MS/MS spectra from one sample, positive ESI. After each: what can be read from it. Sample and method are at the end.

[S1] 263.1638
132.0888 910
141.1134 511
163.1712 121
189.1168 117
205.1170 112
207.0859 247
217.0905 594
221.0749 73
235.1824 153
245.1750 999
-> Ion formula C16H23O3+; adduct and structure open. This scan alone may not settle the call. Much of the strong signal is not assigned to this ion. Retention 538 s.

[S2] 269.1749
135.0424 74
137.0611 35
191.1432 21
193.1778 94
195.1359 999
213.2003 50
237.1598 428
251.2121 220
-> Ion formula C15H25O4+; adduct and structure open. This scan alone may not settle the call. Much of the strong signal is not assigned to this ion. Retention 543 s.

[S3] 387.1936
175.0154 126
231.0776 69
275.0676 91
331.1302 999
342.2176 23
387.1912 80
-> Neutral losses: C4H8 to 331.1302. Candidate ion formulas, none certain: C19H32O6P+ (88% of fragment height). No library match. Retention 544 s.

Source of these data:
Organism or sample type: Homo sapiens
MS platform: LTQ Orbitrap Velos
Study design: Primary human lung fibroblasts were infected with recombinant MERS coronavirus (icMERS-CoV) or mock-infected, and cells were collected over a 0 to 48 h time course for lipidomics. The design compares infected with time-matched mock cells, with five replicates per condition.
Treatment: mock infection (no virus)
Time: 0 h
Material: primary lung fibroblasts
Method: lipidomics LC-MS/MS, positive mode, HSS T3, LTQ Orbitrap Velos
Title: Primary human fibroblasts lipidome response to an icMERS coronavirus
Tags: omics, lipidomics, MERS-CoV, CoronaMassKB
